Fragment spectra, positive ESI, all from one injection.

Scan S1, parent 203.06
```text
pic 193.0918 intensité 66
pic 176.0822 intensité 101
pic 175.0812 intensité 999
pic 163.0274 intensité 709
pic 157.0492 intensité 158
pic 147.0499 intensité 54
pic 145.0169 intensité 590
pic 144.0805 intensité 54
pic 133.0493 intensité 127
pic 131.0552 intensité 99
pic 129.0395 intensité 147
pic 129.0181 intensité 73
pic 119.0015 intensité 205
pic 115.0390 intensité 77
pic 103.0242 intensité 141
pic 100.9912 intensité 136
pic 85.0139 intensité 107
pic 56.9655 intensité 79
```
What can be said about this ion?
No confident formula. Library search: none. It comes off at 1862 s.

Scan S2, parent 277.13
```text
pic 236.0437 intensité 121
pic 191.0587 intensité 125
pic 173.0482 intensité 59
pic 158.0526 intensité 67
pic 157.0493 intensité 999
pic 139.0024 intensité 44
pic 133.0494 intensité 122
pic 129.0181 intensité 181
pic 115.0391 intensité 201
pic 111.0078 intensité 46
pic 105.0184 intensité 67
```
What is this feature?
Fragments with one fitting formula: 133.0494 C5H9O4+, 129.0181 C5H5O4+, 115.0391 C5H7O3+, 105.0184 C3H5O4+. No confident formula. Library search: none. It comes off at 1863 s.

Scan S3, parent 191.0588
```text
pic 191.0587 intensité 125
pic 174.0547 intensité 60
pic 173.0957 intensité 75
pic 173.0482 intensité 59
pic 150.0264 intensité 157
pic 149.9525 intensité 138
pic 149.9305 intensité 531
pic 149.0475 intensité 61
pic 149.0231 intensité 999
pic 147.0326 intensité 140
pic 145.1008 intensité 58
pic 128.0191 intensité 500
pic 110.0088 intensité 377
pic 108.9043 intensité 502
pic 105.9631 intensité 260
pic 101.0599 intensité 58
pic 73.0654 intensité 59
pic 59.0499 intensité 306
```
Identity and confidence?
Fragments with one fitting formula: 101.0599 C5H9O2+. No confident formula. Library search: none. It comes off at 1863 s.

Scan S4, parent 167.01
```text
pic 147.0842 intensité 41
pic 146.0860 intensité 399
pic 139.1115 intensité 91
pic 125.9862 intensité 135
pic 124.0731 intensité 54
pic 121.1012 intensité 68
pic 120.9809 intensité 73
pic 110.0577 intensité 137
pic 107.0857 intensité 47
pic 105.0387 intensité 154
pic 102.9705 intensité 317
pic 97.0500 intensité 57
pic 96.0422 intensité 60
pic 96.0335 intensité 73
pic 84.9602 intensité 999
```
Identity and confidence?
No confident formula. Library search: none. It comes off at 1864 s.

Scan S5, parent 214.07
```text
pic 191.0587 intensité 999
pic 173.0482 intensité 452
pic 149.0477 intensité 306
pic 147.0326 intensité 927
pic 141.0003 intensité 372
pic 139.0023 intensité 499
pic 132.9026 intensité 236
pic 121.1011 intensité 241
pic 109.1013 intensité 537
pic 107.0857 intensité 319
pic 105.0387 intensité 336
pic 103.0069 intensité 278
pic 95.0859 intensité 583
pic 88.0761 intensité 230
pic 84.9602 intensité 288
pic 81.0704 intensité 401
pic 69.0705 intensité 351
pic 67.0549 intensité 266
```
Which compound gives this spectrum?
No confident formula. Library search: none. It comes off at 1869 s.

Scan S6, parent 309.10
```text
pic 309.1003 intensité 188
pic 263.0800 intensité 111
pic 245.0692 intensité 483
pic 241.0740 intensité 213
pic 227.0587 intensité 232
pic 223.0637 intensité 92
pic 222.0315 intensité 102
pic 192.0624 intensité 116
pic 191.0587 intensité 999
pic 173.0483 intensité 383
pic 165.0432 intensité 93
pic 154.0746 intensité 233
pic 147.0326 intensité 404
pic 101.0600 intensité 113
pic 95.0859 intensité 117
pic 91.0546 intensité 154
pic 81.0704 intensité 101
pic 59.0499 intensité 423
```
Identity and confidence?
Fragments with one fitting formula: 101.0600 C5H9O2+, 95.0859 C7H11+, 91.0546 C7H7+. Possible markers: 91.0546 (benzyl or tropylium). No confident formula. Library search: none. It comes off at 1869 s.

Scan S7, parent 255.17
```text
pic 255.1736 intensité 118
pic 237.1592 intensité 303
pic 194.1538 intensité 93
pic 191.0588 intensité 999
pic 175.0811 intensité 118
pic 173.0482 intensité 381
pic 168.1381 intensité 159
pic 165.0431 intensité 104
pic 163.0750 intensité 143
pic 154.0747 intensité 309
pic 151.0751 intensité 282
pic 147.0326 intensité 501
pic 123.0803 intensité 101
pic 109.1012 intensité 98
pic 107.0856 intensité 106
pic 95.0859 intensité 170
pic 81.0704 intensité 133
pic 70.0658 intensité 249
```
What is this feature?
Fragments with one fitting formula: 168.1381 C10H18NO+, 151.0751 C9H11O2+, 123.0803 C8H11O+, 109.1012 C8H13+, 107.0856 C8H11+. No confident formula. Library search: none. It comes off at 1871 s.

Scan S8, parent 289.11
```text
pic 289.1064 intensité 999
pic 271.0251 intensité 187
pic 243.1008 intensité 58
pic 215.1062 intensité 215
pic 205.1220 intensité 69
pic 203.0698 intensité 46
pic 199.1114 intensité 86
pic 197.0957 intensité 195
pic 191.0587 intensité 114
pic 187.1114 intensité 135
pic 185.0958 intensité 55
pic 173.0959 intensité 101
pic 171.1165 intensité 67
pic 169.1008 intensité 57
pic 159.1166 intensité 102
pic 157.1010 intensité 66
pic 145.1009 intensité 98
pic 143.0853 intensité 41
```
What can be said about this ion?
Fragments with one fitting formula: 171.1165 C13H15+, 169.1008 C13H13+, 159.1166 C12H15+, 157.1010 C12H13+, 145.1009 C11H13+, 143.0853 C11H11+. No confident formula. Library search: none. It comes off at 1879 s.

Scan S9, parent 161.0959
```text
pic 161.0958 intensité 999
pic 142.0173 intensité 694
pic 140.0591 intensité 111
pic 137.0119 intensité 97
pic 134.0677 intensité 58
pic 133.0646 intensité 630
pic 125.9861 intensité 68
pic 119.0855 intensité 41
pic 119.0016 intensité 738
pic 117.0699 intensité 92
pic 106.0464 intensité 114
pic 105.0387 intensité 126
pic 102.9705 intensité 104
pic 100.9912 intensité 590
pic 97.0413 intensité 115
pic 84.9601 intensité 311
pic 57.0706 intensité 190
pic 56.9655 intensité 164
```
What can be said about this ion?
Fragments with one fitting formula: 119.0855 C9H11+, 117.0699 C9H9+. No confident formula. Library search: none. It comes off at 1879 s.

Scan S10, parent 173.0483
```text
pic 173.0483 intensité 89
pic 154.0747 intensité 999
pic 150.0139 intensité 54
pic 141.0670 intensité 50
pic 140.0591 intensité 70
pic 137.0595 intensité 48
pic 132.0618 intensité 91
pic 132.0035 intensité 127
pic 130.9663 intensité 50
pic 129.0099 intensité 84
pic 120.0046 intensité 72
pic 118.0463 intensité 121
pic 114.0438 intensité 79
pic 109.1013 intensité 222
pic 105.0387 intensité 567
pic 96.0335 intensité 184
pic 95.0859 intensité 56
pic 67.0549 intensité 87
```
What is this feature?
No confident formula. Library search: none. It comes off at 1880 s.

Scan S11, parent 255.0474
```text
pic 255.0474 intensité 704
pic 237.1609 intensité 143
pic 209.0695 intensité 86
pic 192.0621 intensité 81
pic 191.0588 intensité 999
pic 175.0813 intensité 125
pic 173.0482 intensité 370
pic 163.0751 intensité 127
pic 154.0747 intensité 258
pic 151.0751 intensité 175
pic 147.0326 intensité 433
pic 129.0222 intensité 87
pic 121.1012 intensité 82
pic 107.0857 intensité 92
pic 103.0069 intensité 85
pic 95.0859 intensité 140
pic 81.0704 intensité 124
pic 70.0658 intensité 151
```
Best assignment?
No confident formula. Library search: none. It comes off at 1881 s.

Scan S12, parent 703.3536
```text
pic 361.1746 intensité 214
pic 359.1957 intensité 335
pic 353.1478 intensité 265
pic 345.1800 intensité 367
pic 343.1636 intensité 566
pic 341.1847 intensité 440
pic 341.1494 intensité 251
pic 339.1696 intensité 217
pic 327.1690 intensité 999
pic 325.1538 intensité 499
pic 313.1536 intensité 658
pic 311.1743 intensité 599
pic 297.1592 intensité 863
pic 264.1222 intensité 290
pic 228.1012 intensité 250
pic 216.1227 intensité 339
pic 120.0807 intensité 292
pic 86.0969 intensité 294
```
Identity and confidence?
Fragments with one fitting formula: 120.0807 C8H10N+. Possible markers: 120.0807 (phenylalanine immonium). No confident formula. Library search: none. It comes off at 1885 s.

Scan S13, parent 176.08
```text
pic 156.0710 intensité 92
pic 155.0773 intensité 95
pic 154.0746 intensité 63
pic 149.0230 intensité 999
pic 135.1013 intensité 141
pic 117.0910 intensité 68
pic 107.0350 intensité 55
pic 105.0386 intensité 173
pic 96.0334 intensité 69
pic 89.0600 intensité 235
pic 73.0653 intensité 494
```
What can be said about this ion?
Fragments with one fitting formula: 107.0350 C4H3N4+. No confident formula. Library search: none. It comes off at 1888 s.

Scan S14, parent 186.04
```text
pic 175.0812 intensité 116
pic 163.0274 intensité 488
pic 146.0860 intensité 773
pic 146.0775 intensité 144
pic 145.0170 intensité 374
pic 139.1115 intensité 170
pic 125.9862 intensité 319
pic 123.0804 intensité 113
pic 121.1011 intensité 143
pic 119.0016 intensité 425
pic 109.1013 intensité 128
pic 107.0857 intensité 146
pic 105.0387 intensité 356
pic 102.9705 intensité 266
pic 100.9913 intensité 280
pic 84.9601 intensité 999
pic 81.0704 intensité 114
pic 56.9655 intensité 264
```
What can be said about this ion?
No confident formula. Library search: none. It comes off at 1889 s.

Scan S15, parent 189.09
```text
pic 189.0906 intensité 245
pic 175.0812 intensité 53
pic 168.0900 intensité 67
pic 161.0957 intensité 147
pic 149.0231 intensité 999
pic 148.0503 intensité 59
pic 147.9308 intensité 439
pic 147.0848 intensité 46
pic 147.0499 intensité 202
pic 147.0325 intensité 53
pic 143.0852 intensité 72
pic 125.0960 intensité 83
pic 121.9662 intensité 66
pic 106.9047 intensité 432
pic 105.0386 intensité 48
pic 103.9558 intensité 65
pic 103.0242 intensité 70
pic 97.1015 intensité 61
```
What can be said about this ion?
Fragments with one fitting formula: 143.0852 C11H11+, 125.0960 C8H13O+, 97.1015 C7H13+. No confident formula. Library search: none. It comes off at 1889 s.

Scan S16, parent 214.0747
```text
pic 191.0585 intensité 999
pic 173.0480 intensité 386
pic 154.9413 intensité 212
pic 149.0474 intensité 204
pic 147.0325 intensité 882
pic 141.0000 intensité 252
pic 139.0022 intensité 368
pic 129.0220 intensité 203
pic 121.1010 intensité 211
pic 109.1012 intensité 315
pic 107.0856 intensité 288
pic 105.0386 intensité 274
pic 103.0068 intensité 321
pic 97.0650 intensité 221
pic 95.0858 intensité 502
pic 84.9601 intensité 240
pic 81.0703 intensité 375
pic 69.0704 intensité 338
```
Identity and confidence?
Fragments with one fitting formula: 109.1012 C8H13+, 107.0856 C8H11+, 97.0650 C6H9O+, 95.0858 C7H11+. No confident formula. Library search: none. It comes off at 1890 s.

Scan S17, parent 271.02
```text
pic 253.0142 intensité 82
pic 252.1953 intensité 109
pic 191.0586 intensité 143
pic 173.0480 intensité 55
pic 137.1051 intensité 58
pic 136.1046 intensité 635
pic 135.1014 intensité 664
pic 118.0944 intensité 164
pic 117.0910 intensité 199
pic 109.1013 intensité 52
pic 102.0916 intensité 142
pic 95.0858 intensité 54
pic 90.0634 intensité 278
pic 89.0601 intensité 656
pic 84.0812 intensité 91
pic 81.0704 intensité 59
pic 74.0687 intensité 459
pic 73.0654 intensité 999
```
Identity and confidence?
Fragments with one fitting formula: 89.0601 C4H9O2+. Possible markers: 89.0601 (polyethylene glycol unit). No confident formula. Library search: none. It comes off at 1891 s.

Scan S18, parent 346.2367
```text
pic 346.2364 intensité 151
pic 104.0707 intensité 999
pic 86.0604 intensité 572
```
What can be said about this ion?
Fragments with one fitting formula: 104.0707 C4H10NO2+, 86.0604 C4H8NO+. No confident formula. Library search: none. It comes off at 1891 s.

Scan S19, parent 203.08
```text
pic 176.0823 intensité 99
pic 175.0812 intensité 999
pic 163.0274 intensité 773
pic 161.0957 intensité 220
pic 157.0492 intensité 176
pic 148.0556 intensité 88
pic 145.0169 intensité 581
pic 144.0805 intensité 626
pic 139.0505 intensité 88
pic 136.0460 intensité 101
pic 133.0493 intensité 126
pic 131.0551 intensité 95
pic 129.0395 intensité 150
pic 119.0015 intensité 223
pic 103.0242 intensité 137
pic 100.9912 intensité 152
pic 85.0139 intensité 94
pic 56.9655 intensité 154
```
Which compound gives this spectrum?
Fragments with one fitting formula: 157.0492 C7H9O4+, 144.0805 C10H10N+, 139.0505 C6H7N2O2+, 133.0493 C5H9O4+. No confident formula. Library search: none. It comes off at 1892 s.

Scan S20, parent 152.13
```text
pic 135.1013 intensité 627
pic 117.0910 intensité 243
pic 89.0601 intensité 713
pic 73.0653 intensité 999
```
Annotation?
No confident formula. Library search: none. It comes off at 1893 s.

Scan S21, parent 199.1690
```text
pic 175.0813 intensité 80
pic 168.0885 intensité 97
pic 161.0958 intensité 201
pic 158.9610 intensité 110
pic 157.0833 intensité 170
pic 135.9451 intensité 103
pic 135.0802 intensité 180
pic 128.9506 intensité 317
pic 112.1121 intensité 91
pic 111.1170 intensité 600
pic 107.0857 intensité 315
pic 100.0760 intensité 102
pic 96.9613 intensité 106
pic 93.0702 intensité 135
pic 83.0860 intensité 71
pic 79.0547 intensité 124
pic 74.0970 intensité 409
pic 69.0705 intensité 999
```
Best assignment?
Fragments with one fitting formula: 111.1170 C8H15+. No confident formula. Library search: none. It comes off at 1896 s.

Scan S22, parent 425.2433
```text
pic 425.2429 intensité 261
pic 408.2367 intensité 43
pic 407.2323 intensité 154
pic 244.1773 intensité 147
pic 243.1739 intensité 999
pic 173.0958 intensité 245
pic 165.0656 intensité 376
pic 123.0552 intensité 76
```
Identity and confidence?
Fragments with one fitting formula: 123.0552 C6H7N2O+. No confident formula. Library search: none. It comes off at 1896 s.

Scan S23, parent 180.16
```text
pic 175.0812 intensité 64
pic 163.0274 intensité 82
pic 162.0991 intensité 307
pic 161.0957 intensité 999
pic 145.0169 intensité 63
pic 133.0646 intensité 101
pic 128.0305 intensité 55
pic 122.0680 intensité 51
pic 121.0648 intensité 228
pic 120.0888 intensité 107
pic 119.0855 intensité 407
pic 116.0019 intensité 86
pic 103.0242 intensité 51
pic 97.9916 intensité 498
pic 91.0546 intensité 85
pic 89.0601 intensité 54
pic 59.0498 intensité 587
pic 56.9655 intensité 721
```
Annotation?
No confident formula. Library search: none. It comes off at 1901 s.

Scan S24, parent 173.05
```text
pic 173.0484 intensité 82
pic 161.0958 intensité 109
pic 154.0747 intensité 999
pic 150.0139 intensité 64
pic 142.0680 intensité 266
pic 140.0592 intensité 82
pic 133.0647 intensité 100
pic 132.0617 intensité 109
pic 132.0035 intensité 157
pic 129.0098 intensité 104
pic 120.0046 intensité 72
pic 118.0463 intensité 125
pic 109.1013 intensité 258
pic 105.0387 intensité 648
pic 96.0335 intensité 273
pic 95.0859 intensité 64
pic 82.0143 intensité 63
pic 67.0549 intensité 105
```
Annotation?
Fragments with one fitting formula: 95.0859 C7H11+. No confident formula. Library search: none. It comes off at 1902 s.

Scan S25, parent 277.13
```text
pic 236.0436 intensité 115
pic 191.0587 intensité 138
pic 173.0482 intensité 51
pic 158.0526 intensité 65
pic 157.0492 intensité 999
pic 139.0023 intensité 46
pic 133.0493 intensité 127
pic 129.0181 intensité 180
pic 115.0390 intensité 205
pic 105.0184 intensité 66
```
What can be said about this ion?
Fragments with one fitting formula: 129.0181 C5H5O4+, 115.0390 C5H7O3+, 105.0184 C3H5O4+. No confident formula. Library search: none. It comes off at 1904 s.

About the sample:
Organism or sample type: Aspergillus wentii
Acquired on: Q Exactive
Data set: FAC-MS A terreus
Tags: FAC-MS
